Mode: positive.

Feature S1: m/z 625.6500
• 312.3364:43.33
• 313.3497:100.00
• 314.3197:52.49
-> Best ion formula, uncertain: C40H83N2O2+. What was isolated is the M+2 isotope of that ion. It comes off at 41.7 min.

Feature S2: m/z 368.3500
• 95.0853:86.09 C7H11+
• 97.1009:67.98 C7H13+
• 109.1009:100.00 C8H13+
• 111.1164:35.74 C8H15+
• 123.1165:49.02 C9H15+
• 137.1319:19.72 C10H17+
• 305.3188:29.52 C22H41+
• 311.3296:32.30 C21H43O+
• 323.3298:89.50 C22H43O+
• 340.3560:30.31 C22H46NO+
-> Best ion formula, uncertain: C23H46NO2+. It comes off at 42.0 min.

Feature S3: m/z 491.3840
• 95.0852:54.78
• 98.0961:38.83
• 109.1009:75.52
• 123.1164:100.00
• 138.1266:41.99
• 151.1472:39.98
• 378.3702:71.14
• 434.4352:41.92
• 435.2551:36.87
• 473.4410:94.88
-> Fragments with one fitting formula: 123.1164 C9H15+, 109.1009 C8H13+, 98.0961 C6H12N+, 95.0852 C7H11+. It comes off at 44.3 min.

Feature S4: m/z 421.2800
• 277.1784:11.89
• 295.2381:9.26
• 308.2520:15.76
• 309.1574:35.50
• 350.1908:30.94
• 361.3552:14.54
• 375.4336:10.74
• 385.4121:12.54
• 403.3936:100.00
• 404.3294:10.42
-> Best ion formula, uncertain: C27H37N2O2+. A better scan would help confirm this. It comes off at 44.7 min.

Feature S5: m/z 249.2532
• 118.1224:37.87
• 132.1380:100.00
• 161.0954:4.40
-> Fragments with one fitting formula: 132.1380 C7H18NO+, 118.1224 C6H16NO+. It comes off at 45.7 min.

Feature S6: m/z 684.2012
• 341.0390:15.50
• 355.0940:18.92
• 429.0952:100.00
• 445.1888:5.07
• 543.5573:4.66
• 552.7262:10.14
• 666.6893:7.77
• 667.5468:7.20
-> Reads as siloxane background ion. It comes off at 46.2 min.

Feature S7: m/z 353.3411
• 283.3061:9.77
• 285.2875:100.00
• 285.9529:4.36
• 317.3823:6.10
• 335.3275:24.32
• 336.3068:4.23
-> Composition C23H45O2+; not identified further. A better scan would help confirm this. Some main peaks are unassigned, so the spectrum may be mixed. It comes off at 46.6 min.

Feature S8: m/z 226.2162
• 100.1119:21.70 C6H14N+
• 111.0916:1.30
• 123.1165:4.80 C9H15+
• 141.1269:5.97 C9H17O+
• 143.1175:1.06
• 150.1273:3.34
• 155.1174:1.21
• 166.1585:2.14 C11H20N+
• 167.1538:16.50
• 226.2158:100.00 precursor
-> Best ion formula, uncertain: C14H28NO+. This spectrum alone may not be enough to confirm it. It comes off at 46.8 min.

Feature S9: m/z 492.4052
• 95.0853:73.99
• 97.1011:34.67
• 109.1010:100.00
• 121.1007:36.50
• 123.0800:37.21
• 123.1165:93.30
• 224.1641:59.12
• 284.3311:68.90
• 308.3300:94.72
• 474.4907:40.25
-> Candidate ion formulas, none certain: C30H54NO4+ (score 0.46, explains 79%). Fragments with one fitting formula: 123.1165 C9H15+, 121.1007 C9H13+, 109.1010 C8H13+, 97.1011 C7H13+, 95.0853 C7H11+. It comes off at 48.7 min.

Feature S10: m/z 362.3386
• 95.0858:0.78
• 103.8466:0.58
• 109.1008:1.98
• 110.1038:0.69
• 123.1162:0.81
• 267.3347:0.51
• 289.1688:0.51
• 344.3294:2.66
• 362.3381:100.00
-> Candidate ion formulas, none certain: C24H44NO+ (score 0.84, explains 61%). If right, neutral C24H43NO, [M+H]+. Assuming C24H44NO+: peaks explained: 344.3294 C24H42N+, 123.1162 C9H15+, 109.1008 C8H13+, 95.0858 C7H11+. Neutral losses: H2O to 344.3294. It comes off at 50.4 min.

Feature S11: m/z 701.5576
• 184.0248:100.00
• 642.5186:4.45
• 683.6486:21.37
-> Best ion formula, uncertain: C39H78N2O6P+. Another ion of the same compound would help confirm this. It comes off at 50.5 min.

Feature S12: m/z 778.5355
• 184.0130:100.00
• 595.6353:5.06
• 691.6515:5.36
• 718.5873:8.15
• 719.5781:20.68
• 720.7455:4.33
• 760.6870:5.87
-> Best ion formula, uncertain: C44H77NO8P+. It comes off at 50.6 min.

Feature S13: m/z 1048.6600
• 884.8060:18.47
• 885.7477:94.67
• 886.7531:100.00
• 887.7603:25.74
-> Best ion formula, uncertain: C52H97NNaO18+. What was isolated is the M+2 isotope of that ion. It comes off at 51.2 min.

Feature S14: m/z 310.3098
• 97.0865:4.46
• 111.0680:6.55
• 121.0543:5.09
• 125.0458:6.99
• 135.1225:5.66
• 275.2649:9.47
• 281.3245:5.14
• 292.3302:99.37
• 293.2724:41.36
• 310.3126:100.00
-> Composition C20H40NO+; not identified further. A better scan would help confirm this. It comes off at 52.0 min.

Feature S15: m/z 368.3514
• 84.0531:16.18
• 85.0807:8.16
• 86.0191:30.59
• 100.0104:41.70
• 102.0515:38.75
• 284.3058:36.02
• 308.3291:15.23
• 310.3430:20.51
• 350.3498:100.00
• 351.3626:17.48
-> Best ion formula, uncertain: C23H46NO2+. It comes off at 52.6 min.

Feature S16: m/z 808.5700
• 184.0397:94.82 C11H6NO2+
• 185.0190:21.25 C4H10O6P+
• 186.0261:7.71
• 227.1769:30.35 C17H23+
• 255.2336:100.00
• 283.2805:47.12
• 621.6188:11.21 C41H81O3+
• 623.5969:16.99 C40H79O4+
• 650.5472:12.66 C36H77NO6P+
• 666.4244:6.49
-> Best ion formula, uncertain: C42H83NO11P+. A better scan would help confirm this. It comes off at 52.6 min.

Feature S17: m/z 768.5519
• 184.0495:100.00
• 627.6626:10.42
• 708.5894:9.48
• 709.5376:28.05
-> Best ion formula, uncertain: C43H79NO8P+. It comes off at 52.8 min.

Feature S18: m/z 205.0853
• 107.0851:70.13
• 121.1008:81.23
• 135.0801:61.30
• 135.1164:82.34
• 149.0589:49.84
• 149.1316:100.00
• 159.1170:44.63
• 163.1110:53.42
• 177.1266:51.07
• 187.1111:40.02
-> Composition C12H13O3+; not identified further. It comes off at 53.3 min.

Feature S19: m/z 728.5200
• 146.9812:100.00 C2H5NaO4P+
• 184.0726:26.73
• 523.4697:45.61
• 545.4519:84.28
• 668.4898:4.65
• 669.4424:72.27 C35H67NaO8P+
• 728.5171:48.75 precursor
-> Ion C38H76NNaO8P+, likely [M+Na]+ of C38H76NO8P; structure open. It comes off at 53.4 min.

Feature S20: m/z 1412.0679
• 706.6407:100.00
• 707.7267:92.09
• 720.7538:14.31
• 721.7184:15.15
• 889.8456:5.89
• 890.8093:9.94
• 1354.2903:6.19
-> Composition C76H153N2O16P2+; not identified further. Another ion of the same compound would help confirm this. Some main peaks are unassigned, so the spectrum may be mixed. It comes off at 53.5 min.

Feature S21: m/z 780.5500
• 146.9814:14.61 C2H5NaO4P+
• 184.0729:100.00
• 575.5015:6.41
• 597.4838:17.65
• 721.4757:9.30 C39H71NaO8P+
• 780.5490:6.83 precursor
-> Best ion formula, uncertain: C42H80NNaO8P+. It comes off at 54.2 min.

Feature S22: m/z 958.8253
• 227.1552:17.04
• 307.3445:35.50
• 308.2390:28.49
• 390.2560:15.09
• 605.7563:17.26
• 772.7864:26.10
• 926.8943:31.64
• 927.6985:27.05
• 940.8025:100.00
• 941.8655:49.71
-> Best ion formula, uncertain: C56H112NO10+. It comes off at 54.7 min.

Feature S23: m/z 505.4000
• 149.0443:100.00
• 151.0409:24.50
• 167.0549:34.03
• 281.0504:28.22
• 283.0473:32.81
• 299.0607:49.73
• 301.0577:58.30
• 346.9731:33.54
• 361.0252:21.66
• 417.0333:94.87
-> Unassigned. It comes off at 56.2 min.

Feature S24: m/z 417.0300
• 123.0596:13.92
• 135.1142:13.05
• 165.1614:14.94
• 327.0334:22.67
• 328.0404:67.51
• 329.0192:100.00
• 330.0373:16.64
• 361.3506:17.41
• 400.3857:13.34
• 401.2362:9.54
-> Reads as inorganic or metal-containing ion. A better scan would help confirm this. It comes off at 56.4 min.

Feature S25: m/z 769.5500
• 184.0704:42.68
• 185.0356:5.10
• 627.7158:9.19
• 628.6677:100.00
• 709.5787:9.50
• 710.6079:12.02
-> Best ion formula, uncertain: C42H78N2O8P+. Some main peaks are unassigned, so the spectrum may be mixed. It comes off at 56.6 min.

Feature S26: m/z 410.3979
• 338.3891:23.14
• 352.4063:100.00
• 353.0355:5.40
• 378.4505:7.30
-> Best ion formula, uncertain: C26H52NO2+. It comes off at 56.8 min.

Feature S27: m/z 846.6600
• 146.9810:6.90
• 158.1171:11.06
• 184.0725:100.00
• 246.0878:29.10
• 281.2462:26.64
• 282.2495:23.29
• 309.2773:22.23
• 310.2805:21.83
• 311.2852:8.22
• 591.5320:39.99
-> Not annotated. It comes off at 57.5 min.

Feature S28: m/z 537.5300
• 281.3204:100.00 C20H41+
• 282.2500:19.46
• 299.3226:31.74
• 504.1923:5.06
• 519.9052:25.78
-> Tentatively N-[2-(hexadecanoylamino)ethyl]hexadecanamide, CCCCCCCCCCCCCCCC(=O)NCCNC(=O)CCCCCCCCCCCCCCC or a related isomer (C34H68N2O2, [M+H]+). Class: Fatty Acyls. A better scan would help confirm this. It comes off at 58.2 min.
Ranked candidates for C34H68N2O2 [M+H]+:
N-[2-(hexadecanoylamino)ethyl]hexadecanamide, CCCCCCCCCCCCCCCC(=O)NCCNC(=O)CCCCCCCCCCCCCCC (68%)
2-hexyl-N-[2-(2-hexyldecanoylamino)ethyl]decanamide, CCCCCCCCC(CCCCCC)C(=O)NCCNC(=O)C(CCCCCC)CCCCCCCC (4%)
none of these (28%)

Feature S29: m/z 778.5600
• 385.3258:17.47
• 386.3353:34.45
• 387.3641:19.80 C27H47O+
• 389.3924:23.45
• 390.3602:65.23
• 392.3372:73.10 C21H46NO5+
• 393.3279:100.00
• 394.3101:47.58
• 759.7004:7.64
• 760.6653:48.14
-> Best ion formula, uncertain: C41H81NO10P+. It comes off at 58.8 min.

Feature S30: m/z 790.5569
• 120.9659:4.53
• 164.0079:8.81
• 184.0727:100.00 C5H15NO4P+
• 185.0762:24.73
• 186.0770:16.52
• 187.0807:4.01
• 605.5464:8.79 C39H73O4+
• 649.5139:15.31 C36H74O7P+
-> A weak lead: PS 36:1, C42H80NO10P, [M+H]+. This spectrum alone may not be enough to confirm it. It comes off at 59.1 min.

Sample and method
Organism or sample type: Homo sapiens
Acquired on: LTQ Orbitrap Velos
This injection: time: 0 h; method: lipidomics LC-MS/MS, HSST3 column, positive mode; material: primary lung fibroblasts; treatment: icMERS-CoV infection
Project: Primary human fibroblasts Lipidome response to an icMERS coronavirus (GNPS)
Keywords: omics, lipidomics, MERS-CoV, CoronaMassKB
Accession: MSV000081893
